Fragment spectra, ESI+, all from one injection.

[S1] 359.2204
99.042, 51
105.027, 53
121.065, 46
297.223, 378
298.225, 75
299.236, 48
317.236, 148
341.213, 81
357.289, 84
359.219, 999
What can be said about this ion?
Best ion formula, uncertain: C20H32NaO4+. tR 21.4 min.

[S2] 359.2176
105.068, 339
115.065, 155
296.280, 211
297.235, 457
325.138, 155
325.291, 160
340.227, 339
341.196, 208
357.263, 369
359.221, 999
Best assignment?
Not annotated. tR 20.7 min.

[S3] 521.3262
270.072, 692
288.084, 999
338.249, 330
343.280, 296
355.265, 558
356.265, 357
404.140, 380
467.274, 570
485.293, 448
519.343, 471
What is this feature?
No confident match or formula. tR 22.0 min.

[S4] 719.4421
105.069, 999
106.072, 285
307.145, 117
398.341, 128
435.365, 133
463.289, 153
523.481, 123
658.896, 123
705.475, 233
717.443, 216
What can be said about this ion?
Low-mass fragments fit 105.069 C8H9+. tR 23.0 min.

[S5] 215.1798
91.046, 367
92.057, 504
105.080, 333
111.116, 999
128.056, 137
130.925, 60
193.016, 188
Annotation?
Best ion formula, uncertain: C16H23+. May be an in-source fragment. Much of the strong signal is not assigned to this ion. tR 20.4 min.

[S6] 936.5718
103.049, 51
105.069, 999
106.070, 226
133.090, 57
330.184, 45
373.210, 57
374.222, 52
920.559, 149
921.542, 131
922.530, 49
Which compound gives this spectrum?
Low-mass fragments fit 105.069 C8H9+, 103.049 C3H7N2O2+. tR 23.7 min.

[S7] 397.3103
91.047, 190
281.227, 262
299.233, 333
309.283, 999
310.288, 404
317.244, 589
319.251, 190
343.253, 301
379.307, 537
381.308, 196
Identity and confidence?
Unknown. tR 21.4 min.

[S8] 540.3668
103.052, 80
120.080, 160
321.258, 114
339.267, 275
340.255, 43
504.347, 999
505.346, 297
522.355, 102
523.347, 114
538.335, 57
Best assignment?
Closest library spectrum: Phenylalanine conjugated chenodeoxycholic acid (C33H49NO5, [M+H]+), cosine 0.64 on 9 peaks; too weak to name it. Candidate ion formulas, none certain: C31H51NNaO5+, score 0.08. tR 21.5 min.

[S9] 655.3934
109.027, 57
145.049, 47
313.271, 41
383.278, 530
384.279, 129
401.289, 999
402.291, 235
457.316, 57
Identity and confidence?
Best ion formula, uncertain: C31H59O14+. tR 21.7 min.
Fragment ions: 109.027 C6H5O2+ | 145.049 C6H9O4+ | 313.271 C19H37O3+ | 383.278 C22H39O5+ | 401.289 C22H41O6+ | 457.316 C25H45O7+

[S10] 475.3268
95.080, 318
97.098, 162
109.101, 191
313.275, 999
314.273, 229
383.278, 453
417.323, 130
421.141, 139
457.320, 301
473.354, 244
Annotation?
Best ion formula, uncertain: C25H47O8+. Another ion of the same compound would help confirm this. tR 21.8 min.

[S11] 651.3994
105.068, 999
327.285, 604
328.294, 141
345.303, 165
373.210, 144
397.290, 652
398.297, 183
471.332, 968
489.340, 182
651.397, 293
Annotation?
Precursor loses C6H10O5 to 489.340, C6H12O6 to 471.332. tR 23.2 min.

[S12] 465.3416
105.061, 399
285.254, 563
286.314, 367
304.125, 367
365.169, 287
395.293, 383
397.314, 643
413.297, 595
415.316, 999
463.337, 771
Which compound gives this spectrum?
Unassigned. tR 21.1 min.

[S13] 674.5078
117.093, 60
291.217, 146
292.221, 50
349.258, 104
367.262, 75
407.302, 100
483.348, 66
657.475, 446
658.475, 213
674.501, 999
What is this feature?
Candidate ion formulas, none certain: C40H68NO7+, score 0.09. Precursor loses NH3 to 657.475. tR 20.3 min.

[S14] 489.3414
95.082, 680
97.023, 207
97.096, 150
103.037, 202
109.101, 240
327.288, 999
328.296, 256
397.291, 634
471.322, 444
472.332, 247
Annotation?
Low-mass fragments fit 109.101 C8H13+. tR 23.1 min.

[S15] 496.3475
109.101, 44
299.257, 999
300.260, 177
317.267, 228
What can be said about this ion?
Probably MGMG 15:0, C24H46O9, as [M+NH4]+. (p = 0.78). tR 22.1 min.
Fragment ions: 109.101 C8H13+ | 299.257 C18H35O3+ | 317.267 C18H37O4+

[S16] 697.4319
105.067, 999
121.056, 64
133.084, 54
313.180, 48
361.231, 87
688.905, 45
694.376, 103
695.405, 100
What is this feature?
Candidate ion formulas, none certain: C39H62NaO9+, score 0.12. tR 23.0 min.

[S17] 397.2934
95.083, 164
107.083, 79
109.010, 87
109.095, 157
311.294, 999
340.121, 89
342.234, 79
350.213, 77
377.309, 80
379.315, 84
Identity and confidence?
No confident match or formula. tR 23.1 min.

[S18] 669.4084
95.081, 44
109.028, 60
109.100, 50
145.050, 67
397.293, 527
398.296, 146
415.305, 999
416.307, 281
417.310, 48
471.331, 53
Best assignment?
Best ion formula, uncertain: C32H61O14+. tR 23.1 min.
Fragment ions: 109.028 C6H5O2+ | 109.100 C8H13+ | 397.293 C23H41O5+ | 415.305 C23H43O6+ | 471.331 C26H47O7+

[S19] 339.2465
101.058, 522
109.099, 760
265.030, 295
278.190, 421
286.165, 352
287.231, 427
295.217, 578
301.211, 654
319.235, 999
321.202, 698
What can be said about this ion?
Precursor loses HF to 319.235. tR 21.4 min.

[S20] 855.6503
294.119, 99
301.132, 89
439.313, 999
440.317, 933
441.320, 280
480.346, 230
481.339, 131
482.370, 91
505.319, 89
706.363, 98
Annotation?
Best ion formula, uncertain: C54H88NaO6+. Another ion of the same compound would help confirm this. (p = 0.75). tR 21.9 min.
Fragment ions: 439.313 C27H44NaO3+ | 481.339 C33H46NaO+

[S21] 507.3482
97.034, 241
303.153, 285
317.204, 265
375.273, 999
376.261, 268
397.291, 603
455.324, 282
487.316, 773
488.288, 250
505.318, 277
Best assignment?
Not annotated. tR 21.6 min.

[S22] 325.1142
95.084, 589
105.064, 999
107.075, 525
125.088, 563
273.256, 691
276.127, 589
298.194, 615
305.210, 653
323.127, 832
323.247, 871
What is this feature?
Low-mass fragments fit 105.064 C3H9N2O2+. tR 21.0 min.

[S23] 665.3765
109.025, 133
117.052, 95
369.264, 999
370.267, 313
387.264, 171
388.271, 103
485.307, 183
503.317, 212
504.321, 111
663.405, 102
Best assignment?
Precursor loses C6H10O5 to 503.317, C6H12O6 to 485.307. tR 22.2 min.

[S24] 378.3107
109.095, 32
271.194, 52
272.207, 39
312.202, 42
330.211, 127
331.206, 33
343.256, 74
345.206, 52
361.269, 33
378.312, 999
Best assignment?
No annotation. tR 21.3 min.

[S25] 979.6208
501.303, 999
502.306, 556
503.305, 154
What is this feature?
Probably MGMG 15:0, C24H46O9, as [2M+Na]+. Another ion of the same compound would help confirm this. (p = 0.71). tR 22.2 min.
Fragment ions: 503.305 C22H47O12+

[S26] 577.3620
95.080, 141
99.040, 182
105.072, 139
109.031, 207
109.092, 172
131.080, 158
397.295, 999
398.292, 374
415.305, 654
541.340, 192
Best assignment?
Precursor loses C6H10O5 to 415.305, C6H12O6 to 397.295. Low-mass fragments fit 131.080 C5H11N2O2+. tR 23.2 min.

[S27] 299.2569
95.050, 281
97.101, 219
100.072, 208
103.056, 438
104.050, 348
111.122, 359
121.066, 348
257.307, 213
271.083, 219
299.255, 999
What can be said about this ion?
Low-mass fragments fit 97.101 C7H13+, 95.050 C6H7O+. tR 22.2 min.

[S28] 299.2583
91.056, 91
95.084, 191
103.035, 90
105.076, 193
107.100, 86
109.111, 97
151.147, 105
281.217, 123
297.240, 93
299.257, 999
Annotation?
Not annotated. tR 21.0 min.

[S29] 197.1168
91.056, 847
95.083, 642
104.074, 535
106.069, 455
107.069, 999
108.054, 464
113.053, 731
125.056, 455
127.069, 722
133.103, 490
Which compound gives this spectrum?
Not annotated. tR 20.5 min.

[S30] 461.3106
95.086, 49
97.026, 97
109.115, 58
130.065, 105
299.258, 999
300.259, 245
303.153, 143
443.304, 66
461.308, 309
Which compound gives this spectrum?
Low-mass fragments fit 130.065 C9H8N+. tR 22.1 min.

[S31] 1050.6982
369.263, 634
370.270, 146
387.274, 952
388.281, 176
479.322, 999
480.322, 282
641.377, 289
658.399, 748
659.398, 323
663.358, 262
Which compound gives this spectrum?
Best ion formula, uncertain: C54H100NO18+. (p = 0.58). tR 20.3 min.
Fragment ions: 369.263 C21H37O5+ | 387.274 C21H39O6+ | 480.322 C34H42NO+ | 641.377 C30H57O14+ | 658.399 C30H60NO14+ | 659.398 C34H59O12+ | 663.358 C32H55O14+

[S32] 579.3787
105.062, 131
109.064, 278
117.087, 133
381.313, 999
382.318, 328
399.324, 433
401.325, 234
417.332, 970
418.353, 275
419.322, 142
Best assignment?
No annotation. tR 22.4 min.

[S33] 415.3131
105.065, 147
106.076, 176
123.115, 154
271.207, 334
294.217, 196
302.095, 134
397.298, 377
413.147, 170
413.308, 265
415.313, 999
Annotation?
Precursor loses H2O to 397.298. Low-mass fragments fit 105.065 C3H9N2O2+. tR 22.5 min.

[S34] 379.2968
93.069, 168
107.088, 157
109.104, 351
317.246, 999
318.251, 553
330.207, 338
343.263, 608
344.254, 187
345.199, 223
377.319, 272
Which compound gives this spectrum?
Precursor loses H2O + NH3 to 344.254. tR 21.4 min.

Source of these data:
Organism: Bacteria (unidentified marine isolate)
Acquired on: micrOTOF-Q II
Extract: ethyl acetate
Insecticidal activity class: C
Medium: A1 liquid medium
Material: bacterial culture extract
Method: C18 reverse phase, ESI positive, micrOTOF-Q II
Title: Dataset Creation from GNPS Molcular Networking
Keywords: Marine, Bacteria
